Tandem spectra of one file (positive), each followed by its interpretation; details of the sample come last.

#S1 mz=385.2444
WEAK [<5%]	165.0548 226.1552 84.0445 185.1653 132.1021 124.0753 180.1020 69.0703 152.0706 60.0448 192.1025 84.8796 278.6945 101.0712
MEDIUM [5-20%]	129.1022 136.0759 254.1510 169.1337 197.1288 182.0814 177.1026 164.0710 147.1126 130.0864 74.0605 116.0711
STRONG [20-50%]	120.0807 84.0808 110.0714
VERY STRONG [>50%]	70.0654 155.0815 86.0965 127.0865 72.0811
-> Ion C18H33N4O5+, likely [M+H]+ of C18H32N4O5; structure open. Class: Polypeptides. A better scan would help confirm this. Retention 150 s.
Peak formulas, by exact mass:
- m/z 254.1510 C12H20N3O3+
- m/z 226.1552 C11H20N3O2+
- m/z 197.1288 C10H17N2O2+
- m/z 185.1653 C10H21N2O+
- m/z 182.0814 C9H12NO3+
- m/z 177.1026 C10H13N2O+
- m/z 169.1337 C9H17N2O+
- m/z 165.0548 C9H9O3+
- m/z 164.0710 C9H10NO2+
- m/z 155.0815 C7H11N2O2+
- m/z 147.1126 C6H15N2O2+
- m/z 136.0759 C8H10NO+
- m/z 132.1021 C6H14NO2+
- m/z 130.0864 C6H12NO2+
- m/z 129.1022 C6H13N2O+
- m/z 127.0865 C6H11N2O+
- m/z 124.0753 C7H10NO+
- m/z 120.0807 C8H10N+
- m/z 116.0711 C5H10NO2+
- m/z 110.0714 C5H8N3+
- m/z 86.0965 C5H12N+
- m/z 84.0808 C5H10N+
- m/z 84.0445 C4H6NO+
- m/z 74.0605 C3H8NO+
- m/z 72.0811 C4H10N+
- m/z 70.0654 C4H8N+
Chance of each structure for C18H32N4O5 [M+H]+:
- CCC(C)C(NC(=O)C1CCCN1C(=O)CN)C(=O)NC(C(=O)O)C(C)C (in silico) 0.12
- CC(C)CC(NC(=O)C1CCCN1C(=O)CN)C(=O)NC(C(=O)O)C(C)C (in silico) 0.03
- not listed 0.85

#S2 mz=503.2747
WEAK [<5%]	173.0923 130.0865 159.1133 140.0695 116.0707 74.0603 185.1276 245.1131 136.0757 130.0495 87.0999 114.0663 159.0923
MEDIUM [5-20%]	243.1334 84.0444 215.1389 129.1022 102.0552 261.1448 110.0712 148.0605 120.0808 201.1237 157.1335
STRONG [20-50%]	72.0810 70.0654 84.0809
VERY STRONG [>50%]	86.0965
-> Fragments with one fitting formula: 120.0808 C8H10N+, 110.0712 C5H8N3+, 102.0552 C4H8NO2+, 86.0965 C5H12N+, 84.0809 C5H10N+, 84.0444 C4H6NO+, 72.0810 C4H10N+, 70.0654 C4H8N+. Formula candidates: C27H39N2O7+, score 0.40. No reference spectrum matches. Retention 151 s.

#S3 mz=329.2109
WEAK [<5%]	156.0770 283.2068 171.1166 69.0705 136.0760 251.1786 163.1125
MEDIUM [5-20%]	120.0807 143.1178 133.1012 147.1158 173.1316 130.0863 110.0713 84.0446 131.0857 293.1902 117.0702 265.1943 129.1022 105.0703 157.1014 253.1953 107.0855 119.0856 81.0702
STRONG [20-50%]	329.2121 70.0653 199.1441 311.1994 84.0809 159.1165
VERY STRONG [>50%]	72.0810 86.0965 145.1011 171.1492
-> Losses from the precursor: 2 H2O to 293.1902. Fragments with one fitting formula: 159.1165 C12H15+, 157.1014 C12H13+, 145.1011 C11H13+, 133.1012 C10H13+, 131.0857 C10H11+, 120.0807 C8H10N+, 119.0856 C9H11+, 117.0702 C9H9+, 110.0713 C5H8N3+, 107.0855 C8H11+, 105.0703 C8H9+, 86.0965 C5H12N+, 84.0809 C5H10N+, 84.0446 C4H6NO+, 81.0702 C6H9+, 72.0810 C4H10N+, 70.0653 C4H8N+. No formula scored well. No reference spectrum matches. Retention 156 s.

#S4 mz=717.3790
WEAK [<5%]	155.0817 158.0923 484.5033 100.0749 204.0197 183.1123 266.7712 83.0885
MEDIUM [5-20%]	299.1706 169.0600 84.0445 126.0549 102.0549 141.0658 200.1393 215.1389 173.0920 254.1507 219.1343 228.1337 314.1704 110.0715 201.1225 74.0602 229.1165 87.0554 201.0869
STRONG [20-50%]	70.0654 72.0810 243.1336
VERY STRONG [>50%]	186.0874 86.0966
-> Fragments with one fitting formula: 173.0920 C7H13N2O3+, 169.0600 C7H9N2O3+, 141.0658 C6H9N2O2+, 102.0549 C4H8NO2+, 87.0554 C3H7N2O+, 86.0966 C5H12N+, 84.0445 C4H6NO+, 74.0602 C3H8NO+, 72.0810 C4H10N+, 70.0654 C4H8N+. No formula scored well. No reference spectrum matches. Retention 157 s.

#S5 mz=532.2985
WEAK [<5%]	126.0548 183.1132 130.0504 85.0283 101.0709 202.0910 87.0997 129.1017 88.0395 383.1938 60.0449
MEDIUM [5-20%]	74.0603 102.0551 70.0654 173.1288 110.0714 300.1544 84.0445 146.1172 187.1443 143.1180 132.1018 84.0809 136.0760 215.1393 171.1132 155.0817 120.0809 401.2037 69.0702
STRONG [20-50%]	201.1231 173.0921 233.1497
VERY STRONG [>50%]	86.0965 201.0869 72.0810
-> Ion C23H42N5O9+, likely [M+H]+ of C23H41N5O9; structure open. Retention 159 s.
Peak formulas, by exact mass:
- m/z 401.2037 C17H29N4O7+
- m/z 300.1544 C13H22N3O5+
- m/z 233.1497 C10H21N2O4+
- m/z 215.1393 C10H19N2O3+
- m/z 201.1231 C9H17N2O3+
- m/z 201.0869 C8H13N2O4+
- m/z 187.1443 C9H19N2O2+
- m/z 183.1132 C9H15N2O2+
- m/z 173.1288 C8H17N2O2+
- m/z 173.0921 C7H13N2O3+
- m/z 171.1132 C8H15N2O2+
- m/z 155.0817 C7H11N2O2+
- m/z 146.1172 C7H16NO2+
- m/z 143.1180 C7H15N2O+
- m/z 136.0760 C8H10NO+
- m/z 132.1018 C6H14NO2+
- m/z 130.0504 C5H8NO3+
- m/z 126.0548 C6H8NO2+
- m/z 120.0809 C8H10N+
- m/z 110.0714 C5H8N3+
- m/z 102.0551 C4H8NO2+
- m/z 101.0709 C4H9N2O+
- m/z 86.0965 C5H12N+
- m/z 85.0283 C4H5O2+
- m/z 84.0809 C5H10N+
- m/z 84.0445 C4H6NO+
- m/z 74.0603 C3H8NO+
- m/z 72.0810 C4H10N+
- m/z 70.0654 C4H8N+
- m/z 69.0702 C5H9+

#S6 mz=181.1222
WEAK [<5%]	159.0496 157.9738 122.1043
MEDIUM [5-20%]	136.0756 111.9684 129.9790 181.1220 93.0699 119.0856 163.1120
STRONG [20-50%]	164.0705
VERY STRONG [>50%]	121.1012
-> Ion C11H17O2+, likely [M+H]+ of C11H16O2; structure open. A better scan would help confirm this. Retention 159 s.
Peak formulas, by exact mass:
- m/z 181.1220 precursor
- m/z 163.1120 C11H15O+
- m/z 121.1012 C9H13+
- m/z 119.0856 C9H11+
- m/z 93.0699 C7H9+

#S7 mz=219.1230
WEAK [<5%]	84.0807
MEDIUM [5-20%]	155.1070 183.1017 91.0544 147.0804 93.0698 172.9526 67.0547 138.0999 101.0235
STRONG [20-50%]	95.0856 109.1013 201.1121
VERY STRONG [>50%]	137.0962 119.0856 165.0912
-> [M+H]+ of C10H18O5; a weak lead is 4-hydroxydecanedioic acid, O=C(O)CCCCCC(O)CCC(=O)O or something close to it. Class: Hydroxy acids and derivatives. Retention 162 s.
Peak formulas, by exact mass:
- m/z 201.1121 C10H17O4+
- m/z 183.1017 C10H15O3+
- m/z 165.0912 C10H13O2+
- m/z 155.1070 C9H15O2+
- m/z 147.0804 C10H11O+
- m/z 137.0962 C9H13O+
- m/z 119.0856 C9H11+
- m/z 109.1013 C8H13+
- m/z 101.0235 C4H5O3+
- m/z 95.0856 C7H11+
- m/z 93.0698 C7H9+
- m/z 91.0544 C7H7+
- m/z 67.0547 C5H7+
Chance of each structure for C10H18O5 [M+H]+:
- Hydroxysebacic acid, O=C(O)CCCCCCC(O)CC(=O)O 0.30
- 4-hydroxydecanedioic acid, O=C(O)CCCCCC(O)CCC(=O)O 0.05
- 5-Hydroxysebacate, O=C(O)CCCCC(O)CCCC(=O)O 0.05
- 2-Hydroxydecanedioic acid, O=C(O)CCCCCCCC(O)C(=O)O 0.03
- not listed 0.57

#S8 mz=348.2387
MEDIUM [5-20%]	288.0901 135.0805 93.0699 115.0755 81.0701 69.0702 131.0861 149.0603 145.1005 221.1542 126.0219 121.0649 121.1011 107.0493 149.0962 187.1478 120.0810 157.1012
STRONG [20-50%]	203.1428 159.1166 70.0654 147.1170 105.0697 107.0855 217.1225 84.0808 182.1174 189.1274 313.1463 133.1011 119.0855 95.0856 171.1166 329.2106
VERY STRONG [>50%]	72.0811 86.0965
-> Fragments with one fitting formula: 147.1170 C11H15+, 145.1005 C11H13+, 135.0805 C9H11O+, 133.1011 C10H13+, 131.0861 C10H11+, 121.1011 C9H13+, 121.0649 C8H9O+, 120.0810 C8H10N+, 119.0855 C9H11+, 115.0755 C6H11O2+, 107.0855 C8H11+, 107.0493 C7H7O+, 105.0697 C8H9+, 95.0856 C7H11+, 93.0699 C7H9+, 86.0965 C5H12N+, 84.0808 C5H10N+, 81.0701 C6H9+, 72.0811 C4H10N+, 70.0654 C4H8N+, 69.0702 C5H9+. Formula candidates: C17H34NO6+, score 0.29. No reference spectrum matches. Retention 177 s.

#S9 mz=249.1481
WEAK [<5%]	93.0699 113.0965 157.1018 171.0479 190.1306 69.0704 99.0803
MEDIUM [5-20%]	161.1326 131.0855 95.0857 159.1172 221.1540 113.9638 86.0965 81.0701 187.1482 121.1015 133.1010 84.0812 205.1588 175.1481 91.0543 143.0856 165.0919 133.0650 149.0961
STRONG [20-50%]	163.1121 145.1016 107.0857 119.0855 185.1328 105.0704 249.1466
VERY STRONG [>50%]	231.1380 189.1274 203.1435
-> Losses from the precursor: H2O to 231.1380, CH2O2 to 203.1435, C2H4O2 to 189.1274, CH2O2 + H2O to 185.1328. Fragments with one fitting formula: 165.0919 C10H13O2+, 163.1121 C11H15O+, 161.1326 C12H17+, 159.1172 C12H15+, 145.1016 C11H13+, 143.0856 C11H11+, 133.1010 C10H13+, 131.0855 C10H11+, 121.1015 C9H13+, 119.0855 C9H11+, 107.0857 C8H11+, 105.0704 C8H9+, 95.0857 C7H11+, 91.0543 C7H7+, 86.0965 C5H12N+, 84.0812 C5H10N+, 81.0701 C6H9+. No formula scored well. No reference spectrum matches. Retention 178 s.

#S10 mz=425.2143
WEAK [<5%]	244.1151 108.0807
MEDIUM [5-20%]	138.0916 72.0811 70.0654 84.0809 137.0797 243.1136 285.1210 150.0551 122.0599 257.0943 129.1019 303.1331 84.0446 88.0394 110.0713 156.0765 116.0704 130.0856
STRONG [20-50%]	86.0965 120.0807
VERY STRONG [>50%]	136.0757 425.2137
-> Fragments with one fitting formula: 156.0765 C6H10N3O2+, 138.0916 C8H12NO+, 120.0807 C8H10N+, 116.0704 C5H10NO2+, 110.0713 C5H8N3+, 88.0394 C3H6NO2+, 86.0965 C5H12N+, 84.0809 C5H10N+, 84.0446 C4H6NO+, 72.0811 C4H10N+, 70.0654 C4H8N+. Formula candidates: C18H29N6O6+, score 0.34. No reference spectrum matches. Retention 180 s.

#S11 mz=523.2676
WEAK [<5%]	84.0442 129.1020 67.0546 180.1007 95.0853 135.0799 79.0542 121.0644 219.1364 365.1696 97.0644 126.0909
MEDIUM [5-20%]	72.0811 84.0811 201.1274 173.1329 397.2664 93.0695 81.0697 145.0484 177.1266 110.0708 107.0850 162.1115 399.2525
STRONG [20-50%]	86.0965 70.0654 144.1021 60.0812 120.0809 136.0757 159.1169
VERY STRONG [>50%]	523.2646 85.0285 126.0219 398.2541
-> Fragments with one fitting formula: 173.1329 C13H17+, 159.1169 C12H15+, 144.1021 C7H14NO2+, 120.0809 C8H10N+, 110.0708 C5H8N3+, 107.0850 C8H11+, 93.0695 C7H9+, 86.0965 C5H12N+, 85.0285 C4H5O2+, 84.0811 C5H10N+, 84.0442 C4H6NO+, 81.0697 C6H9+, 72.0811 C4H10N+, 70.0654 C4H8N+, 67.0546 C5H7+, 60.0812 C3H10N+. No formula scored well. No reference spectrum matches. Retention 187 s.

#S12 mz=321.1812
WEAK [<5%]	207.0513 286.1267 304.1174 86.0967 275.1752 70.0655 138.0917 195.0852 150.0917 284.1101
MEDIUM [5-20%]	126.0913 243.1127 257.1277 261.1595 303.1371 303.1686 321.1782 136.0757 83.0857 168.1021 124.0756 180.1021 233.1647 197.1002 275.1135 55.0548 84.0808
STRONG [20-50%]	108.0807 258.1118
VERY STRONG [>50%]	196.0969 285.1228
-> Tentative composition C17H25N2O4+. A better scan would help confirm this. Retention 192 s.
Peak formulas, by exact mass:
- m/z 321.1782 precursor
- m/z 261.1595 C15H21N2O2+
- m/z 258.1118 C15H16NO3+
- m/z 257.1277 C15H17N2O2+
- m/z 243.1127 C14H15N2O2+
- m/z 233.1647 C14H21N2O+
- m/z 196.0969 C10H14NO3+
- m/z 180.1021 C10H14NO2+
- m/z 168.1021 C9H14NO2+
- m/z 136.0757 C8H10NO+
- m/z 126.0913 C7H12NO+
- m/z 124.0756 C7H10NO+
- m/z 108.0807 C7H10N+
- m/z 84.0808 C5H10N+
- m/z 83.0857 C6H11+
- m/z 55.0548 C4H7+

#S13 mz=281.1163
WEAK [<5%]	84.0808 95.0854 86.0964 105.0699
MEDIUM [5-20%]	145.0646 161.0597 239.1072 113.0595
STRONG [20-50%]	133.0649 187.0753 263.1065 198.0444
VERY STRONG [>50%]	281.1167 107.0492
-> Composition C18H17O3+; not identified further. Retention 194 s.
Peak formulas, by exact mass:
- m/z 281.1167 precursor
- m/z 263.1065 C18H15O2+
- m/z 239.1072 C16H15O2+
- m/z 187.0753 C12H11O2+
- m/z 161.0597 C10H9O2+
- m/z 145.0646 C10H9O+
- m/z 133.0649 C9H9O+
- m/z 113.0595 C6H9O2+
- m/z 107.0492 C7H7O+
Chance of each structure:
- Enterolactone, O=C1OCC(Cc2cccc(O)c2)C1Cc1cccc(O)c1 as [M+H-H2O]+ 0.24
- O=CC(=Cc1ccc(O)cc1)CC=Cc1ccc(O)cc1 as [M+H]+ 0.09
- not listed 0.67

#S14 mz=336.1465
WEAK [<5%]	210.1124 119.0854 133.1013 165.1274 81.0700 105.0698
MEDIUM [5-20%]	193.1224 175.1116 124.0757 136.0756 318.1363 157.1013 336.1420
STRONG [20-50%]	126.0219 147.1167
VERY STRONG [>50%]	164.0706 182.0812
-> Tentative composition C14H26NO6S+. Retention 196 s.
Peak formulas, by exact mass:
- m/z 318.1363 C14H24NO5S+
- m/z 210.1124 C11H16NO3+
- m/z 193.1224 C12H17O2+
- m/z 182.0812 C9H12NO3+
- m/z 175.1116 C12H15O+
- m/z 165.1274 C11H17O+
- m/z 164.0706 C9H10NO2+
- m/z 157.1013 C12H13+
- m/z 147.1167 C11H15+
- m/z 136.0756 C8H10NO+
- m/z 133.1013 C10H13+
- m/z 126.0219 C2H8NO3S+
- m/z 124.0757 C7H10NO+
- m/z 119.0854 C9H11+

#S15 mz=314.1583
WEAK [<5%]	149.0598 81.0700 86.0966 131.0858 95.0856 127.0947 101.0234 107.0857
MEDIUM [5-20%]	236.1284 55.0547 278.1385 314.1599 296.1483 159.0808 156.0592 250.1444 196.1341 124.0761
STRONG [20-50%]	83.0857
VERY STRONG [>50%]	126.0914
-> Tentative composition C15H24NO6+. A better scan would help confirm this. Retention 198 s.
Peak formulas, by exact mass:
- m/z 314.1599 precursor
- m/z 296.1483 C15H22NO5+
- m/z 278.1385 C15H20NO4+
- m/z 250.1444 C14H20NO3+
- m/z 236.1284 C13H18NO3+
- m/z 196.1341 C11H18NO2+
- m/z 159.0808 C11H11O+
- m/z 149.0598 C9H9O2+
- m/z 126.0914 C7H12NO+
- m/z 124.0761 C7H10NO+
- m/z 83.0857 C6H11+
- m/z 55.0547 C4H7+

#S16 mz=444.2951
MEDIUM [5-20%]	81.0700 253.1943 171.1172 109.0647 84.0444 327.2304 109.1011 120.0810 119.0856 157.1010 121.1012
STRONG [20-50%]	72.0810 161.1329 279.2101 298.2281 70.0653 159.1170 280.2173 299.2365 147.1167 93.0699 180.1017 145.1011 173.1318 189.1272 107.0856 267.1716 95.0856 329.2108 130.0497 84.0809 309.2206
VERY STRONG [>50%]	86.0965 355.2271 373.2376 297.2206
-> Tentative composition C23H42NO7+. Retention 200 s.
Peak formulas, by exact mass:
- m/z 373.2376 C23H33O4+
- m/z 355.2271 C23H31O3+
- m/z 329.2108 C21H29O3+
- m/z 327.2304 C22H31O2+
- m/z 309.2206 C22H29O+
- m/z 299.2365 C21H31O+
- m/z 298.2281 C21H30O+•
- m/z 297.2206 C21H29O+
- m/z 280.2173 C21H28+•
- m/z 279.2101 C21H27+
- m/z 189.1272 C13H17O+
- m/z 180.1017 C10H14NO2+
- m/z 173.1318 C13H17+
- m/z 171.1172 C13H15+
- m/z 161.1329 C12H17+
- m/z 159.1170 C12H15+
- m/z 157.1010 C12H13+
- m/z 147.1167 C11H15+
- m/z 145.1011 C11H13+
- m/z 121.1012 C9H13+
- m/z 119.0856 C9H11+
- m/z 109.1011 C8H13+
- m/z 109.0647 C7H9O+
- m/z 107.0856 C8H11+
- m/z 95.0856 C7H11+
- m/z 93.0699 C7H9+
- m/z 81.0700 C6H9+
